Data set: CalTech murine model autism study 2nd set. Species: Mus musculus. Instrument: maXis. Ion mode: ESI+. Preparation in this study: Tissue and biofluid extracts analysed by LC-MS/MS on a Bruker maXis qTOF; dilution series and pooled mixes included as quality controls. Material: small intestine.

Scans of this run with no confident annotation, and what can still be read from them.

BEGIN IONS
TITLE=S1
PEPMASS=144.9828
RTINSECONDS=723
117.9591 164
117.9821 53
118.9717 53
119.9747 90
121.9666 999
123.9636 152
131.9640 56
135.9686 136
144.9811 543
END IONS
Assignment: Best ion formula, uncertain: C2H7ClO3P+. This scan alone may not settle the call. Much of the strong signal is not assigned to this ion.

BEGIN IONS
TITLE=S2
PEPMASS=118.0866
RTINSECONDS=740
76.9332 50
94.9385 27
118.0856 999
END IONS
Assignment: Best ion formula, uncertain: C5H12NO2+. This scan alone may not settle the call.

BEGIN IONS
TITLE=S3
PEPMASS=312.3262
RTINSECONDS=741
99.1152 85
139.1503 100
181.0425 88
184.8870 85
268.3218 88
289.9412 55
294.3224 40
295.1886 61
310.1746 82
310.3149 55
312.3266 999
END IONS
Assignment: Best ion formula, uncertain: C20H42NO+. This scan alone may not settle the call.

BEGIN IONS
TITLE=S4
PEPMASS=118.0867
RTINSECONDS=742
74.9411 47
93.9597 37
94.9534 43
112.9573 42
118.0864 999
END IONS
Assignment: Best ion formula, uncertain: C5H12NO2+.

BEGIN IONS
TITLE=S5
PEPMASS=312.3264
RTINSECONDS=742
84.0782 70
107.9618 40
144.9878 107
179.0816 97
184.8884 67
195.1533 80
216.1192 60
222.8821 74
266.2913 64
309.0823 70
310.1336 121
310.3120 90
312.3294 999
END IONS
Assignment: Best ion formula, uncertain: C20H42NO+. This scan alone may not settle the call.

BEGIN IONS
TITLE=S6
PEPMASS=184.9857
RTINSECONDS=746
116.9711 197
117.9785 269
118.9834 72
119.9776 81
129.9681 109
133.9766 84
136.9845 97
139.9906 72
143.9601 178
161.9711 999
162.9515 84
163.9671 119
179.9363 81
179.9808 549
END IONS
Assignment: Likely inorganic or metal-containing ion. (p = 0.80)

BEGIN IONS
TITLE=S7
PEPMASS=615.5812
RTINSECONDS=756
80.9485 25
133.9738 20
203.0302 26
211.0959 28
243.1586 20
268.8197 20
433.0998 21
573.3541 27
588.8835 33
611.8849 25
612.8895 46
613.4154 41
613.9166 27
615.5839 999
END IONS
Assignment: Best ion formula, uncertain: C38H76N2NaO2+. Another ion of the same compound would help confirm this.

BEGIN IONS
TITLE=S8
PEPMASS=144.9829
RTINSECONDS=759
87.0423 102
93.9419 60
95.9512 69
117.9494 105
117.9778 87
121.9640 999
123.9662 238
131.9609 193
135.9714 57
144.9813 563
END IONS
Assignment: Likely inorganic or metal-containing ion. (p = 0.80)

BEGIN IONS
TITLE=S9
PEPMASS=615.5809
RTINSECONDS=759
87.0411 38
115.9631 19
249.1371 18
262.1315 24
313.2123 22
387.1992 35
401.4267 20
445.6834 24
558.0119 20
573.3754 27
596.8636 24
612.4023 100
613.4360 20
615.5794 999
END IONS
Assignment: Best ion formula, uncertain: C38H76N2NaO2+. Another ion of the same compound would help confirm this.

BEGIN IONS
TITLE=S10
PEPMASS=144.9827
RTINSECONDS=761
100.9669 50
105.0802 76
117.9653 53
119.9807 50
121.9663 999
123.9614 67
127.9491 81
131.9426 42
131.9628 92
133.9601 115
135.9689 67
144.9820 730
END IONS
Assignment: Likely inorganic or metal-containing ion. (p = 0.80)

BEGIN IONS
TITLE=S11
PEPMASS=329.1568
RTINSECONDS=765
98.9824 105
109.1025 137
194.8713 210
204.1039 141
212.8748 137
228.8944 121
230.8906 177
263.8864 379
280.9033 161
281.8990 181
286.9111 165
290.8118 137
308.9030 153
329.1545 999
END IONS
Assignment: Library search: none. Formula: undetermined.

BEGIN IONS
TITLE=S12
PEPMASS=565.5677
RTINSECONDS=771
281.2646 47
281.2936 248 C18H37N2+
282.2814 999 C18H36NO+
283.2849 329
299.3065 341 C18H39N2O+
308.2469 53
309.3287 193 C20H41N2+
310.3114 661 C20H40NO+
311.3166 193
327.3384 382 C20H43N2O+
562.3228 122
563.3424 47
563.3893 133
565.5654 801 C36H73N2O2+ precursor
END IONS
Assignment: [M+H]+ of C36H72N2O2; a weak lead is N-[2-(hexadecanoylamino)ethyl]octadecanamide, CCCCCCCCCCCCCCCCCC(=O)NCCNC(=O)CCCCCCCCCCCCCCC or something close to it. (p = 0.52).
Ranked candidates for C36H72N2O2 [M+H]+: N-[2-(hexadecanoylamino)ethyl]octadecanamide, CCCCCCCCCCCCCCCCCC(=O)NCCNC(=O)CCCCCCCCCCCCCCC: 0.45 | something else: 0.55

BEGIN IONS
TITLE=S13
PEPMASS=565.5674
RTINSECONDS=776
281.2946 109 C18H37N2+
282.2803 455 C18H36NO+
283.2841 98
299.3074 86 C18H39N2O+
300.3098 22
309.3268 61 C20H41N2+
310.3112 518 C20H40NO+
311.3135 123
312.3126 15
327.3383 104 C20H43N2O+
328.3370 11
562.3253 18
565.5678 999 C36H73N2O2+ precursor
END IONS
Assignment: [M+H]+ of C36H72N2O2; a weak lead is N-[2-(hexadecanoylamino)ethyl]octadecanamide, CCCCCCCCCCCCCCCCCC(=O)NCCNC(=O)CCCCCCCCCCCCCCC or something close to it. (p = 0.52).
Ranked candidates for C36H72N2O2 [M+H]+: N-[2-(hexadecanoylamino)ethyl]octadecanamide, CCCCCCCCCCCCCCCCCC(=O)NCCNC(=O)CCCCCCCCCCCCCCC: 0.47 | something else: 0.53

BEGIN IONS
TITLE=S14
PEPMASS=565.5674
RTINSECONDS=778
281.2966 97 C18H37N2+
282.2795 524 C18H36NO+
283.2826 108
284.2883 16
299.3076 127 C18H39N2O+
300.3107 31
309.3241 100
310.3122 483 C20H40NO+
311.3133 113
327.3376 108 C20H43N2O+
328.3439 39
547.5533 14
562.3329 17
565.5674 999 C36H73N2O2+ precursor
END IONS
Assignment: [M+H]+ of C36H72N2O2; a weak lead is N-[2-(hexadecanoylamino)ethyl]octadecanamide, CCCCCCCCCCCCCCCCCC(=O)NCCNC(=O)CCCCCCCCCCCCCCC or something close to it. (p = 0.52).
Ranked candidates for C36H72N2O2 [M+H]+: N-[2-(hexadecanoylamino)ethyl]octadecanamide, CCCCCCCCCCCCCCCCCC(=O)NCCNC(=O)CCCCCCCCCCCCCCC: 0.47 | something else: 0.53

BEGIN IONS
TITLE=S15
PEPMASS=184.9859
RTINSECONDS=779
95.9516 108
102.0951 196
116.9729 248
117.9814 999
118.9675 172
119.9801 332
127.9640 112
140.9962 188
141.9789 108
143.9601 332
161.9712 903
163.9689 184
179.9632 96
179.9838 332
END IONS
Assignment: Likely inorganic or metal-containing ion. (p = 0.80)

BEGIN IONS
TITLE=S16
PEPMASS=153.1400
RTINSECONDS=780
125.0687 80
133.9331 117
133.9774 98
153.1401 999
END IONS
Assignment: Best ion formula, uncertain: C9H17N2+. This scan alone may not settle the call.

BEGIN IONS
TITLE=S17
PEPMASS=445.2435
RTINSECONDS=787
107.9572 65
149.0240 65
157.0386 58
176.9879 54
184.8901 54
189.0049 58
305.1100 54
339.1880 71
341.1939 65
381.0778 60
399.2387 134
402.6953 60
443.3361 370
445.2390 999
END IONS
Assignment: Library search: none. Formula: undetermined. Precursor loses CH2O2 to 399.2387.

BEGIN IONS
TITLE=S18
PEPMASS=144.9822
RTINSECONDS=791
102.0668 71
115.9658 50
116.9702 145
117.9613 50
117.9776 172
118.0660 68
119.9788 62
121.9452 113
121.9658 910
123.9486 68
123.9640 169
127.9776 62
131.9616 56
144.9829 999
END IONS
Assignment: Likely inorganic or metal-containing ion. (p = 0.80)

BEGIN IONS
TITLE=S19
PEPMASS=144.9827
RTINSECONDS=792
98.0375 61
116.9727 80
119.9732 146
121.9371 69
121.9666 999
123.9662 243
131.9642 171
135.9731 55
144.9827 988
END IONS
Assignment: Likely inorganic or metal-containing ion. (p = 0.80)

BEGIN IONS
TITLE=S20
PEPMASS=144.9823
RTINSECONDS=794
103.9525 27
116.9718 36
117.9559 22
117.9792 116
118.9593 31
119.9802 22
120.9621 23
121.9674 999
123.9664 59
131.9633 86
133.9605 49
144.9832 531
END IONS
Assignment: Likely inorganic or metal-containing ion. (p = 0.80)

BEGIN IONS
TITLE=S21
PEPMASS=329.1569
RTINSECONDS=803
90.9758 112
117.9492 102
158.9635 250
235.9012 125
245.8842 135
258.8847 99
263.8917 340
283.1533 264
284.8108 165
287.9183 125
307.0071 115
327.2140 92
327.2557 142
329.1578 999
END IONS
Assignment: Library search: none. Formula: undetermined. Precursor loses CH2O2 to 283.1533.

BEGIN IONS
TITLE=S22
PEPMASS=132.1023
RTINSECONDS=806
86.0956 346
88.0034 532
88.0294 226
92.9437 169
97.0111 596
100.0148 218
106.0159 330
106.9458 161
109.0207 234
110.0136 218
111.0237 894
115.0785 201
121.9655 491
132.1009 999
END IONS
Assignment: C6H14NO2+; most likely C6H13NO2 as [M+H]+. No structure assigned. Much of the strong signal is not assigned to this ion.

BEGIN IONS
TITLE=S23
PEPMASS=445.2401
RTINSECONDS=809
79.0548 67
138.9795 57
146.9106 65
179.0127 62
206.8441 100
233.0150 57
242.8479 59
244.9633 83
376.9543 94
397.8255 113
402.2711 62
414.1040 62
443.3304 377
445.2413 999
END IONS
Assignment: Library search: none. Formula: undetermined.

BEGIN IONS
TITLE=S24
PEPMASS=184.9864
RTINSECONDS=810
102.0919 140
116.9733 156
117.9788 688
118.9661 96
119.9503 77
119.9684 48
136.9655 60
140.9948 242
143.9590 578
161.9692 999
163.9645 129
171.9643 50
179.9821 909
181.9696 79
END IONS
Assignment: Likely inorganic or metal-containing ion. (p = 0.80)

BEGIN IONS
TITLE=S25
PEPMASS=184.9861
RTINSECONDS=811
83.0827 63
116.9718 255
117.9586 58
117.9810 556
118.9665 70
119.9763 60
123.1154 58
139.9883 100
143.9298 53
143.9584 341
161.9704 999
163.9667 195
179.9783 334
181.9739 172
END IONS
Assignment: Likely inorganic or metal-containing ion. (p = 0.80)

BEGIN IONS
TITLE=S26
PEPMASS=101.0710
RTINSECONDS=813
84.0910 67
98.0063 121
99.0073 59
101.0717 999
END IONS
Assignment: Best ion formula, uncertain: C4H9N2O+.

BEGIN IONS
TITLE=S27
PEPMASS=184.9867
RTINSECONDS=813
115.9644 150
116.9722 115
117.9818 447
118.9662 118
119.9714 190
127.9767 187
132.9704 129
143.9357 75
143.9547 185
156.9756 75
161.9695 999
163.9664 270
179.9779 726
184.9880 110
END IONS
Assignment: Likely inorganic or metal-containing ion. (p = 0.80)

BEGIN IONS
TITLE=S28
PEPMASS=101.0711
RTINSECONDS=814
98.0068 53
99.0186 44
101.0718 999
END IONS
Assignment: Best ion formula, uncertain: C4H9N2O+. This scan alone may not settle the call.

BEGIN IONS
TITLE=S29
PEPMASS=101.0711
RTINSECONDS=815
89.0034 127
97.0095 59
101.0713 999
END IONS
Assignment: Best ion formula, uncertain: C4H9N2O+.
